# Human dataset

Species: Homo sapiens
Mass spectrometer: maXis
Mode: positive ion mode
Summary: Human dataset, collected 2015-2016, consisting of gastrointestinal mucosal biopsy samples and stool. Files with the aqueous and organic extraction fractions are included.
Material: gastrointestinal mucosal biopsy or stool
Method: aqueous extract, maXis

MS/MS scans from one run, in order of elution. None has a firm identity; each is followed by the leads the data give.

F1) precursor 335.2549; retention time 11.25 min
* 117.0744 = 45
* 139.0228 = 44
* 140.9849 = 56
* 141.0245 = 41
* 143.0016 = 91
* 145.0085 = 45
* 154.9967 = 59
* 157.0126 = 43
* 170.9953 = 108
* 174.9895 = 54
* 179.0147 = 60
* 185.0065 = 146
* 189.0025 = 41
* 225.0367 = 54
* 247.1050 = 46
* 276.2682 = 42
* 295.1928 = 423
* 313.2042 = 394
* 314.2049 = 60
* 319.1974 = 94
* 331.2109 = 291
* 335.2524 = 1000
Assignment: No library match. Formula: undetermined.

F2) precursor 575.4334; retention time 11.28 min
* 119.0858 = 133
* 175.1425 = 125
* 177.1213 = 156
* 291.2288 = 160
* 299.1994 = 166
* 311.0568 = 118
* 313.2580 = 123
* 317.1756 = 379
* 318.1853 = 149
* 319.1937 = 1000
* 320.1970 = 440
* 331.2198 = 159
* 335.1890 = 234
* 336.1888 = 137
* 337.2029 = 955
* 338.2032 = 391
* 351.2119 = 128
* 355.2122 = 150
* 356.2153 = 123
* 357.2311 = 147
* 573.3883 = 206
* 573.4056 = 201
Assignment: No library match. Formula: undetermined. Fragments with one fitting formula: 119.0858 C9H11+.

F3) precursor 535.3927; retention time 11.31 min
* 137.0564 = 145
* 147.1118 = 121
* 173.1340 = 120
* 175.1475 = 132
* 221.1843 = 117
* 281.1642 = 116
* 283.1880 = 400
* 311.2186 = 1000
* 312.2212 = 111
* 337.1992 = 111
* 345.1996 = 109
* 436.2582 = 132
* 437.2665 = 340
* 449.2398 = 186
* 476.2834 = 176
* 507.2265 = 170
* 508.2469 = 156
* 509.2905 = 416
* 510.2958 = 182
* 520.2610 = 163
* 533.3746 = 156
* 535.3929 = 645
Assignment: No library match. Formula: undetermined. Fragments with one fitting formula: 147.1118 C6H15N2O2+.

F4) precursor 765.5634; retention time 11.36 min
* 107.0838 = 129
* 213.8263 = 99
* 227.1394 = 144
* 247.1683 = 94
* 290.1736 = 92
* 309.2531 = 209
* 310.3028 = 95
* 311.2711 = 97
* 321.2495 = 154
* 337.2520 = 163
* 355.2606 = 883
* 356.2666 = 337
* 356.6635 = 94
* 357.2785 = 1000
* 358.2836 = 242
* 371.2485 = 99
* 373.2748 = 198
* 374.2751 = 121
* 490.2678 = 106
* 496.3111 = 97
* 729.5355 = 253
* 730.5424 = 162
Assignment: Tentative composition C48H77O7+. A better scan would help confirm this.

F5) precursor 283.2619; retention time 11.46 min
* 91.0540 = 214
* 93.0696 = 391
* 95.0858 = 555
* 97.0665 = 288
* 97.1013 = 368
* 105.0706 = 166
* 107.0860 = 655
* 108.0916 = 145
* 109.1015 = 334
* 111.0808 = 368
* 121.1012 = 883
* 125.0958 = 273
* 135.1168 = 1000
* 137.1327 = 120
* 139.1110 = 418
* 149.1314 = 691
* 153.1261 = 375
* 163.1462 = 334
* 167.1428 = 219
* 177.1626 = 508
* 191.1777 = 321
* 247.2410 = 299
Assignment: Ion C18H35O2+, likely [M+H]+ of C18H34O2; structure open. Class: Fatty Acyls.
Annotated peaks: 91.0540 = C7H7+ | 93.0696 = C7H9+ | 95.0858 = C7H11+ | 97.1013 = C7H13+ | 105.0706 = C8H9+ | 107.0860 = C8H11+ | 109.1015 = C8H13+ | 111.0808 = C7H11O+ | 121.1012 = C9H13+ | 125.0958 = C8H13O+ | 135.1168 = C10H15+ | 137.1327 = C10H17+ | 139.1110 = C9H15O+ | 167.1428 = C11H19O+ | 247.2410 = C18H31+

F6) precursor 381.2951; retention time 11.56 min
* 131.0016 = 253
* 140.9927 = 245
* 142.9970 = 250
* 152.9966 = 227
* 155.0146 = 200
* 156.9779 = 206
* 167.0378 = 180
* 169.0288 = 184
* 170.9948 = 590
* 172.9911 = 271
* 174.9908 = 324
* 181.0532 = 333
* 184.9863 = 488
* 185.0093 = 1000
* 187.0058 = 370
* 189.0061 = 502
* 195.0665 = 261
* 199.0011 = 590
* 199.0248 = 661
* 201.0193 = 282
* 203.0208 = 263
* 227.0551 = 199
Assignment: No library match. Formula: undetermined. Fragments with one fitting formula: 142.9970 C5H3O5+.

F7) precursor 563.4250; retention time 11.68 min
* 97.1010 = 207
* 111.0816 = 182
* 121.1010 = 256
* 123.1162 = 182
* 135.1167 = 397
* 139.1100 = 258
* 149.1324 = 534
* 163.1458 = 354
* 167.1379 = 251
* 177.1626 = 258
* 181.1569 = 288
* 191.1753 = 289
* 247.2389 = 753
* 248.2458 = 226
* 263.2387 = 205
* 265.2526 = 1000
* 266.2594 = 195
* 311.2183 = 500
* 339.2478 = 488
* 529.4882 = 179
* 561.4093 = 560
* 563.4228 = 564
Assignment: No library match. Formula: undetermined. Fragments with one fitting formula: 149.1324 C11H17+, 135.1167 C10H15+, 123.1162 C9H15+, 121.1010 C9H13+, 97.1010 C7H13+.

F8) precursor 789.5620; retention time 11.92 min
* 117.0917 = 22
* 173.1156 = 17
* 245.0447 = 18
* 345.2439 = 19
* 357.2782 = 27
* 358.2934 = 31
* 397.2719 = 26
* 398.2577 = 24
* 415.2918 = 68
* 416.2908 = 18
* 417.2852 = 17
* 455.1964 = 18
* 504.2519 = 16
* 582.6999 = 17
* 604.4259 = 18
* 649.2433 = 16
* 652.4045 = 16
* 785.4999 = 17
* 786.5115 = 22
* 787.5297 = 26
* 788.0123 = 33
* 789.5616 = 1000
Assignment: Ion formula C48H78NaO7+; adduct and structure open. This ion alone may not settle the call.

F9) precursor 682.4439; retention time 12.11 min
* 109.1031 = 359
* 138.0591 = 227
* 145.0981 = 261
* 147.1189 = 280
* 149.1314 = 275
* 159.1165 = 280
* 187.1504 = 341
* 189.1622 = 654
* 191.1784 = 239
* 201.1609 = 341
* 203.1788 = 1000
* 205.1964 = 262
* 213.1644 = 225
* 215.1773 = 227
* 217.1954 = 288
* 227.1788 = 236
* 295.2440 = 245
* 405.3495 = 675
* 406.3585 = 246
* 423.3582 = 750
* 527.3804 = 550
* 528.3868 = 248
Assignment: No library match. Formula: undetermined. Fragments with one fitting formula: 159.1165 C12H15+.

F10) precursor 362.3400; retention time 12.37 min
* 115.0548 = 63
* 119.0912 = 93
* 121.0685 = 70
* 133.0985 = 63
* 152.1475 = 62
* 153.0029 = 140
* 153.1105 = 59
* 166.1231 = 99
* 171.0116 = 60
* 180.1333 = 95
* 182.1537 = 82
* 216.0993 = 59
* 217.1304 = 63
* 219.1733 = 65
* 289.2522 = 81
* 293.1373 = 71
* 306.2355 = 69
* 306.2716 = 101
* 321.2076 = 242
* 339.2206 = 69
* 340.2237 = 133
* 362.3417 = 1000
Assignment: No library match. Formula: undetermined. Fragments with one fitting formula: 166.1231 C10H16NO+, 115.0548 C9H7+.

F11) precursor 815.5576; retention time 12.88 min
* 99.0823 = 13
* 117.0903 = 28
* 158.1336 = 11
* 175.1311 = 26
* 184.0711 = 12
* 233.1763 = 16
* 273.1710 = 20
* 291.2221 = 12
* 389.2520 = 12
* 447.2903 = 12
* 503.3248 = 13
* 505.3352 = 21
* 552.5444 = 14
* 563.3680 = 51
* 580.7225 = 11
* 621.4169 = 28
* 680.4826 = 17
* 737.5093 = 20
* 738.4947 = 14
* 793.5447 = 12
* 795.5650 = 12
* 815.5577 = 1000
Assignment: Tentative composition C46H81NaO8P+. This ion alone may not settle the call.

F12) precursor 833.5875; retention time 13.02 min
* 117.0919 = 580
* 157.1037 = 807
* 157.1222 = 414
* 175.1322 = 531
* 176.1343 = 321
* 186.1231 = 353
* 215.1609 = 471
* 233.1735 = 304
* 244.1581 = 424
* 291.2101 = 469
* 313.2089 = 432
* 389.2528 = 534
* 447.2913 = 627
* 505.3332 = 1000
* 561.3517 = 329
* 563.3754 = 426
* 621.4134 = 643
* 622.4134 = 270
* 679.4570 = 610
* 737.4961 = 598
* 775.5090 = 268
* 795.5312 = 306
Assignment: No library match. Formula: undetermined. Fragments with one fitting formula: 117.0919 C6H13O2+.

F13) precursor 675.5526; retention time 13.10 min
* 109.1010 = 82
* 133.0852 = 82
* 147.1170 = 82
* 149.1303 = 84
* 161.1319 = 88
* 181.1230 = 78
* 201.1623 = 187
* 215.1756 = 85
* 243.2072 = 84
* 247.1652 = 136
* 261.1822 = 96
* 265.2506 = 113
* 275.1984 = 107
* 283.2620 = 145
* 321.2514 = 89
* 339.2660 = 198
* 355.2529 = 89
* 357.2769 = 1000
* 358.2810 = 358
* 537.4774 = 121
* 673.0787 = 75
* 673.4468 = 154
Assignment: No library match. Formula: undetermined. Fragments with one fitting formula: 161.1319 C12H17+, 147.1170 C11H15+, 109.1010 C8H13+.

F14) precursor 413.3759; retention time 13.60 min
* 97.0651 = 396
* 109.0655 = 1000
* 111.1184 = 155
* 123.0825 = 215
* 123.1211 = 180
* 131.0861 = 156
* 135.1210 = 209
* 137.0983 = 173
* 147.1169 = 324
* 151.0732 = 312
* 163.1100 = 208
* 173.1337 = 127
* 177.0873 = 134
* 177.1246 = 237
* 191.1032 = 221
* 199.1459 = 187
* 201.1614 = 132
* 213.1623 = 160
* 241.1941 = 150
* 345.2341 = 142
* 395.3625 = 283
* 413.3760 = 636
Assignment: Ion formula C29H49O+; adduct and structure open.

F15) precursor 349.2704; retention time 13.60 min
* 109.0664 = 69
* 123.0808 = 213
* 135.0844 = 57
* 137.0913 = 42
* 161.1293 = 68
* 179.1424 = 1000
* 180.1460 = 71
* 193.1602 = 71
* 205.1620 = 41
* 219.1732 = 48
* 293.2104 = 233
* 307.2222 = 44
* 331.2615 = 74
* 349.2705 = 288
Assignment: Ion C22H37O3+, likely [M+H]+ of C22H36O3; structure open. A better scan would help confirm this.
Candidates for C22H36O3 [M+H]+, with the chance of each: 0.45 12,15-Epoxy-13,14-dimethyleicosa-10,12,14-trienoic acid, CCCCCc1oc(C=CCCCCCCCCC(=O)O)c(C)c1C | 0.04 10-(4-octylfuran-3-yl)dec-8-enoic acid, CCCCCCCCc1cocc1CC=CCCCCCCC(=O)O | 0.51 other
Annotated peaks: 123.0808 = C8H11O+ | 179.1424 = C12H19O+ | 219.1732 = C15H23O+ | 293.2104 = C18H29O3+ | 331.2615 = C22H35O2+ | 349.2705 = C22H37O3+ precursor
